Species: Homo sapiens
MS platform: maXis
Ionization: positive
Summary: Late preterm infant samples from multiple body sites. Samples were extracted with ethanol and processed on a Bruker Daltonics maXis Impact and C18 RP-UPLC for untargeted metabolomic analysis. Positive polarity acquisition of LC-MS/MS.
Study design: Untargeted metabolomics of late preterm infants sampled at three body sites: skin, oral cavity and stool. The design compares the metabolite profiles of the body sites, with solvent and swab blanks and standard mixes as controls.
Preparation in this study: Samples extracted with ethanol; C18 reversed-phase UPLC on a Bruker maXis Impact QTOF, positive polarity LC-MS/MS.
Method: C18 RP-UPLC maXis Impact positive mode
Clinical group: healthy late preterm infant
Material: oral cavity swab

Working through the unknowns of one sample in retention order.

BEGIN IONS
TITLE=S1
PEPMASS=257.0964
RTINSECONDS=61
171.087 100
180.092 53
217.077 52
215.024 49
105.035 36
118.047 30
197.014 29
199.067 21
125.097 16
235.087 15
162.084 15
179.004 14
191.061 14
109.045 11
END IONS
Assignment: Likely metal adduct ion. Confidence 0.50.

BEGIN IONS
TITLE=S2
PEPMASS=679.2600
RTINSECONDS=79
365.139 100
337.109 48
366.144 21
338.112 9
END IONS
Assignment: Tentative formulas, best first: C33H43O15+ (score 0.51, explains 97%). Top candidate: [M+H]+ of C33H42O15. Assuming C33H43O15+: assigned ions: 365.139 C22H21O5+, 337.109 C20H17O5+.

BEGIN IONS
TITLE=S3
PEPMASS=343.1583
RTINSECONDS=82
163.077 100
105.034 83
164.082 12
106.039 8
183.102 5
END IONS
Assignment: [M+H]+ of C20H22O5; best candidate, uncertain: Di(propylene glycol) dibenzoate, CC(COCC(C)OC(=O)c1ccccc1)OC(=O)c1ccccc1. Class: Benzene and substituted derivatives. Confidence 0.60.
Structure candidates for C20H22O5 [M+H]+, most likely first: Di(propylene glycol) dibenzoate, CC(COCC(C)OC(=O)c1ccccc1)OC(=O)c1ccccc1 0.60; 2-(2-benzoyloxypropoxy)propyl benzoate, CC(COC(=O)c1ccccc1)OCC(C)OC(=O)c1ccccc1 0.11; 3-(3-benzoyloxypropoxy)propyl benzoate, O=C(OCCCOCCCOC(=O)c1ccccc1)c1ccccc1 0.10; 2-(1-benzoyloxypropan-2-yloxy)propyl benzoate, CC(COC(=O)c1ccccc1)OC(C)COC(=O)c1ccccc1 0.09; something else 0.10

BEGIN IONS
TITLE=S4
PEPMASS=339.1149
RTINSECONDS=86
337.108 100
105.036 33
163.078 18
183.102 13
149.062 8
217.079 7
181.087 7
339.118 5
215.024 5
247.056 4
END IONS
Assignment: [M+Na]+ of C18H18O5; best candidate, uncertain: Diethylene glycol dibenzoate, O=C(OCCOCCOC(=O)c1ccccc1)c1ccccc1. What was isolated is the M+2 isotope of that ion. Confidence 0.58.

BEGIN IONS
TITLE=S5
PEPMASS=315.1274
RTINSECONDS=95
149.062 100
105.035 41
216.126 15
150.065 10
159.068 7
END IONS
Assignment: Tentative formulas, best first: C16H19N4OS+ (score 0.34, explains 91%).

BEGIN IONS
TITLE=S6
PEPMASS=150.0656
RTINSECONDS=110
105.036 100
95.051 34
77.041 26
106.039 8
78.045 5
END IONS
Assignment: C7H8N3O+; most likely C7H7N3O as [M+H]+. No structure assigned. Much of the strong signal is not assigned to this ion.

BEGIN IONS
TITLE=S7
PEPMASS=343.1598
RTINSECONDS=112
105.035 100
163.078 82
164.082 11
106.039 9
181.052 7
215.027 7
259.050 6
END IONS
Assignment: Tentative formulas, best first: C18H23N4OS+ (score 0.30, explains 82%).

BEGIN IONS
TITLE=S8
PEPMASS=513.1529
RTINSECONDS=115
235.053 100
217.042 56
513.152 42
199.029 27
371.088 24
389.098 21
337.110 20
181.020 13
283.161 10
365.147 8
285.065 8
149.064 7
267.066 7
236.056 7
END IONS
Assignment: Tentative formulas, best first: C22H29N2O10S+ (score 0.09, explains 100%).

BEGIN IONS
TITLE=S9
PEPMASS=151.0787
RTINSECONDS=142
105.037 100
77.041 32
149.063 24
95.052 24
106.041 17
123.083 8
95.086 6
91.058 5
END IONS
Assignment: Neutral losses: C2H6O to 105.037. Tentative formulas, best first: C6H15O2S+ (score 0.36, explains 61%).

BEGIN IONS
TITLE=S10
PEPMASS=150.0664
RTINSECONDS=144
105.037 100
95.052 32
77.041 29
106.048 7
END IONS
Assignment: C7H8N3O+; most likely C7H7N3O as [M+H]+. No structure assigned. Much of the strong signal is not assigned to this ion.

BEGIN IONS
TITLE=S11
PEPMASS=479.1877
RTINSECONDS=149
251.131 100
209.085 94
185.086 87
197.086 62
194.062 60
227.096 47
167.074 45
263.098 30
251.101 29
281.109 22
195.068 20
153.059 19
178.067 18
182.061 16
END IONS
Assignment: Tentative formulas, best first: C19H31N2O12+ (score 0.11, explains 100%).

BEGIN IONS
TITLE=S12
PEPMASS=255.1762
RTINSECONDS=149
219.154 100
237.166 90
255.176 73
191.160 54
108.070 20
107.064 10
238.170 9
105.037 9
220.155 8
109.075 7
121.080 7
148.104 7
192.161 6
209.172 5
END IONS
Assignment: Neutral losses: H2O to 237.166, 2 H2O to 219.154, CH2O2 + H2O to 191.160.

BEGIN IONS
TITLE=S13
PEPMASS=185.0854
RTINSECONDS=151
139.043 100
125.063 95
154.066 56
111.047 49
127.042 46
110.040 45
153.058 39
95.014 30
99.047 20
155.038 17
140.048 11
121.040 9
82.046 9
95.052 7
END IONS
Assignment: Neutral losses: CH4O to 153.058, C2H6O to 139.043, C2H4O2 to 125.063.

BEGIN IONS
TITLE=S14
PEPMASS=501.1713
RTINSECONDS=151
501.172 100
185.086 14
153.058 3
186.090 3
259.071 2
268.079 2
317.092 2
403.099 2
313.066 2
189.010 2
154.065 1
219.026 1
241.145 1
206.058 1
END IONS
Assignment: Tentative formulas, best first: C21H29N2O12+ (score 0.08, explains 96%).

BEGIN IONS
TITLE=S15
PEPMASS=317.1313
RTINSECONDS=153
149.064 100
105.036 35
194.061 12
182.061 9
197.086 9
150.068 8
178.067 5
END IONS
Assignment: Best ion formula, uncertain: C18H19O5+. What was isolated is the M+2 isotope of that ion.
